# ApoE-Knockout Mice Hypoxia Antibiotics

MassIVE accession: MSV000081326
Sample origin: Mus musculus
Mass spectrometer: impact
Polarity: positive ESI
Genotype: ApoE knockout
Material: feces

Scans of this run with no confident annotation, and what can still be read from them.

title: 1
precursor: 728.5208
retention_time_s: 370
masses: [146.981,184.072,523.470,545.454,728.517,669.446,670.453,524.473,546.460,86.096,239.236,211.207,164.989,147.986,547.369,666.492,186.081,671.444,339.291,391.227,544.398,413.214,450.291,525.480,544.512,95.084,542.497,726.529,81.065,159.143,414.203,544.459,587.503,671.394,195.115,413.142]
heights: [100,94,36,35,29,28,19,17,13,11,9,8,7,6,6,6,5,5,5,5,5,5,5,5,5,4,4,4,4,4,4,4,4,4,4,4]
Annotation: Ion formula probably C38H76NNaO8P+. Class: Glycerophospholipids. Confidence 0.75.
Peak assignments: 728.517: C38H76NNaO8P+ (precursor); 669.446: C35H67NaO8P+ (C3H9N lost); 547.369: C27H57NaO7P+; 523.470: C33H63O4+; 450.291: C20H46NNaO6P+; 239.236: C16H31O+; 146.981: C2H5NaO4P+; 86.096: C5H12N+

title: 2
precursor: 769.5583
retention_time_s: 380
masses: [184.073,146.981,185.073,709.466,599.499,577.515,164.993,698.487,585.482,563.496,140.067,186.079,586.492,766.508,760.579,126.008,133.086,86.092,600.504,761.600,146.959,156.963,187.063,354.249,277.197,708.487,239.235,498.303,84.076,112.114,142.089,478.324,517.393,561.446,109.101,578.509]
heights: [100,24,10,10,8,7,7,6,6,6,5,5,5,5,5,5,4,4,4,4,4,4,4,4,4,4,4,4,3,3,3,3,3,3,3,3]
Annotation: Ion formula probably C43H79NO8P+.

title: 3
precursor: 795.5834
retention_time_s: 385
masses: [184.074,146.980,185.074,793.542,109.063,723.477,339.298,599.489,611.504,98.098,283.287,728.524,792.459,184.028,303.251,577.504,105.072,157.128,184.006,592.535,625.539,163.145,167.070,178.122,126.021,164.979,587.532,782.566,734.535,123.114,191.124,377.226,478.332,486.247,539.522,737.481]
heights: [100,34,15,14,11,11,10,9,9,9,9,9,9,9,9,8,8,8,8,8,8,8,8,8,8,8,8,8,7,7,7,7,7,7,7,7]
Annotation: Probably PS 35:0, C41H80NO10P, as [M+NH4]+. Confidence 0.76.
Peak assignments: 599.489: C34H68N2O4P+; 587.532: C34H71N2O5+; 577.504: C32H70N2O4P+; 339.298: C20H39N2O2+; 303.251: C17H35O4+; 184.074: C12H10NO+; 178.122: C11H16NO+; 167.070: C9H11O3+; 146.980: C3HNO6+•

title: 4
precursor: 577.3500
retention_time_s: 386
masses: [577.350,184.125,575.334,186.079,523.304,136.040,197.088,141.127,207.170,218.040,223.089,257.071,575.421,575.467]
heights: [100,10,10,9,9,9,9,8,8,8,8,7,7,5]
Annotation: Ion formula probably C34H50NaO6+. This ion alone may not settle the call.

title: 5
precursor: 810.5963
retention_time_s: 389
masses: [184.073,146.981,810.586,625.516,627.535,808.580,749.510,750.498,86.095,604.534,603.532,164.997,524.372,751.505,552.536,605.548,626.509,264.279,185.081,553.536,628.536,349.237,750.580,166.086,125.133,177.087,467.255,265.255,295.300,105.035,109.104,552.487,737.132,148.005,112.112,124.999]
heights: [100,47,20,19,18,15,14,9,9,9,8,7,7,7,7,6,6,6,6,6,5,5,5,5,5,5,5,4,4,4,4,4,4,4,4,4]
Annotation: Probably PC 38:4, C46H84NO8P, as [M+H]+. Confidence 0.73.
Peak assignments: 627.535: C44H69NO+•; 605.548: C39H73O4+; 603.532: C39H71O4+; 467.255: C25H40O6P+; 349.237: C21H33O4+; 184.073: C5H15NO4P+; 166.086: C9H12NO2+; 112.112: C7H14N+; 86.095: C5H12N+

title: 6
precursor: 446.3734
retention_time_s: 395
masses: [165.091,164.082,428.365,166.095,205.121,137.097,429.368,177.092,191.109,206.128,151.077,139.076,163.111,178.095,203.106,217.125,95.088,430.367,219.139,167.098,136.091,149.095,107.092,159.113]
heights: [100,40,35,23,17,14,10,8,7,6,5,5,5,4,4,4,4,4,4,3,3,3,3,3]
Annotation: By mass alone: 165.091 C10H13O2+. Candidate ion formulas, none certain: C25H53NO3P+, score 0.10. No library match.

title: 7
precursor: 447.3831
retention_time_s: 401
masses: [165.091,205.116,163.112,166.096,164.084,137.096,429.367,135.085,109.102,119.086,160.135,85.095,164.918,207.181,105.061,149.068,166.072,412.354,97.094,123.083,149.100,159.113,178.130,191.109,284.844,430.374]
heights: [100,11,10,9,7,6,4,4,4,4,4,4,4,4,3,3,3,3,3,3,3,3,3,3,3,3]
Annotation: C29H51O3+; most likely C29H50O3 as [M+H]+. No structure assigned. Class: Prenol lipids. This scan alone may not settle the call. Confidence 0.80.
Possible structures for C29H50O3 [M+H]+ (probability): 0.20 13-hydroxy-alpha-tocopherol, Cc1c(C)c2c(c(C)c1O)CCC(C)(CCCC(C)CCCC(C)CCCC(C)CO)O2; 0.12 Cc1c(C)c2c(c(C)c1O)CCC(C)(CCCC(C)CC(O)CC(C)CCCC(C)C)O2; 0.06 Cc1c(C)c2c(c(C)c1O)CCC(C)(CCCCCCCCCCCCCCCCO)O2; 0.04 Cc1c(C)c2c(c(C)c1O)CCC(C)(CCCC(C)CCCC(C)CCC(O)C(C)C)O2; 0.04 Cc1c(C)c2c(c(C)c1O)CCC(C)(CCCC(C)CCCC(C)CCCC(C)(C)O)O2; 0.54 other
Peak assignments: 165.091: C10H13O2+; 163.112: C11H15O+; 137.096: C9H13O+

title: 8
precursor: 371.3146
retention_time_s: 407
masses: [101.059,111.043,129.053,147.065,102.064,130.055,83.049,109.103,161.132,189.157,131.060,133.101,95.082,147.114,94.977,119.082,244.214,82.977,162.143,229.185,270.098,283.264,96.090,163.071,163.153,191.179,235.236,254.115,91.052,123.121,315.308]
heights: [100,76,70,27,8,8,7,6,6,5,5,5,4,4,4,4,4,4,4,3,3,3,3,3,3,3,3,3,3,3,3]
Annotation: Tentatively Di(2-ethylhexyl) adipate, CCCCC(CC)COC(=O)CCCCC(=O)OCC(CC)CCCC (C22H42O4, [M+H]+). Class: Fatty Acyls. Confidence 0.53.
Possible structures for C22H42O4 [M+H]+ (probability): 0.53 Di(2-ethylhexyl) adipate, CCCCC(CC)COC(=O)CCCCC(=O)OCC(CC)CCCC; 0.10 Dioctyl adipate, CCCCCCCCOC(=O)CCCCC(=O)OCCCCCCCC; 0.37 other
Peak assignments: 161.132: C12H17+; 147.065: C6H11O4+; 133.101: C10H13+; 129.053: C6H9O3+; 111.043: C6H7O2+; 101.059: C5H9O2+; 83.049: C5H7O+
